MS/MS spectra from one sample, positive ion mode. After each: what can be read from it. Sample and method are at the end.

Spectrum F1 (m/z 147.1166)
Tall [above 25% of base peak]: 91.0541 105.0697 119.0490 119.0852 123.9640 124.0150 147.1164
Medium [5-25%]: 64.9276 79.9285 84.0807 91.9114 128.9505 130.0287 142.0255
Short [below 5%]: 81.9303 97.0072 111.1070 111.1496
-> Tentative composition C11H15+. Retention 273 s.

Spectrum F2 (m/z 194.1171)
Tall [above 25% of base peak]: 135.0437 [C8H7O2+ loss of C3H9N] 194.1171 [precursor]
Medium [5-25%]: 58.0655 [C3H8N+ loss of C8H8O2]
Short [below 5%]: 71.0715 71.9520 79.9389 81.0336 81.0699 105.0698 107.0490 107.0851 111.9679 112.9776 133.1008 [C10H13+ loss of CH3NO2] 135.1167
-> Tentatively (4-carboxyphenyl)methyl-trimethylazanium, C[N+](C)(C)Cc1ccc(C(=O)O)cc1 or a related isomer (C11H16NO2, [M]+). Estimated probability 0.52. Retention 274 s.
Ranked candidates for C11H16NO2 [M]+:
- 0.50 (4-carboxyphenyl)methyl-trimethylazanium, C[N+](C)(C)Cc1ccc(C(=O)O)cc1
- 0.06 (3-carboxyphenyl)methyl-trimethylazanium, C[N+](C)(C)Cc1cccc(C(=O)O)c1
- 0.44 not listed

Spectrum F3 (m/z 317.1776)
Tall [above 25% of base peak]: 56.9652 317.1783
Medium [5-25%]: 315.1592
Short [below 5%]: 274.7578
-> Tentative composition C19H26ClN2+. This ion alone may not settle the call. Retention 285 s.

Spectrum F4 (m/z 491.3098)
Tall [above 25% of base peak]: 84.0807 [C5H10N+] 130.0860 [C6H12NO2+] 255.1706 [C13H23N2O3+] 473.3005 [C27H41N2O5+ loss of H2O]
Medium [5-25%]: 82.0648 [C5H8N+] 86.0963 [C5H12N+] 100.1117 [C6H14N+] 116.1042 128.0700 [C6H10NO2+] 128.1068 [C7H14NO+] 147.1120 [C6H15N2O2+] 166.1589 [C11H20N+] 183.1852 [C11H23N2+] 327.1945 [C21H27O3+ loss of C6H16N2O3] 404.2298 405.2371 [C22H33N2O5+ loss of C5H10O] 410.2673 [C26H36NO3+ loss of CH7NO3] 491.3108 [precursor]
-> Tentative composition C27H43N2O6+. Estimated probability 0.77. Retention 277 s.

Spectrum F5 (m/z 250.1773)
Tall [above 25% of base peak]: 95.0857 [C7H11+ loss of C6H14NNaO2] 250.1774 [precursor]
Medium [5-25%]: 56.0323 67.0546 [C5H7+ loss of C8H18NNaO2] 69.0700 [C5H9+ loss of C8H16NNaO2] 79.0540 [C6H7+ loss of C7H18NNaO2] 81.0699 [C6H9+ loss of C7H16NNaO2] 90.0687 109.1012 [C8H13+ loss of C5H12NNaO2] 121.1019 [C9H13+ loss of C4H12NNaO2] 135.1165 [C10H15+ loss of C3H10NNaO2] 198.9089 229.0016
-> C13H25NNaO2+; most likely C13H25NO2 as [M+Na]+. No structure assigned. This ion alone may not settle the call. Estimated probability 0.80. Retention 280 s.

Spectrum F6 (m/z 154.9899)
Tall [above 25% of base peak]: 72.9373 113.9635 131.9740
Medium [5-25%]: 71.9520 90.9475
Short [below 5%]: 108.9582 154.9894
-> Reads as inorganic or metal-containing ion. Estimated probability 0.80. Retention 275 s.

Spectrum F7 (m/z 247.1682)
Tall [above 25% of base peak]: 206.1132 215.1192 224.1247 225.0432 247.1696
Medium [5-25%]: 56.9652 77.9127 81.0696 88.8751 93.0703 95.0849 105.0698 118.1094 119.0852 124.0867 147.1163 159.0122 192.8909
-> The ion is C16H23O2+. A better scan would help confirm this. Much of the strong signal is not assigned to this ion. Retention 282 s.

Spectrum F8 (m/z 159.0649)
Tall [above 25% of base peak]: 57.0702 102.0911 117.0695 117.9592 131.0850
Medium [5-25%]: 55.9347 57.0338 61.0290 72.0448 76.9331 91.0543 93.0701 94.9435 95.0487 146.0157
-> Reads as inorganic or metal-containing ion. A better scan would help confirm this. Estimated probability 0.78. Retention 285 s.

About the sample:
Organism or sample type: Mus musculus
Instrument: Q Exactive
Preparation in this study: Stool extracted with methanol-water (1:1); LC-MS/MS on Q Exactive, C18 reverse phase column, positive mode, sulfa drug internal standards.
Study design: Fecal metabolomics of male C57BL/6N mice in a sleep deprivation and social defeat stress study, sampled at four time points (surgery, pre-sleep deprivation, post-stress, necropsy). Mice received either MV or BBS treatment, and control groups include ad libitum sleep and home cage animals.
Latitude and longitude as deposited: 42.06 N, 87.67 W
Method: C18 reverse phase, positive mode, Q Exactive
Time: necropsy
Material: stool
Extract: methanol-water (1:1)
Treatment: BBS (control)
Sleep: sleep deprivation
Strain: C57BL/6N
Data set: ONR Primary - Stool
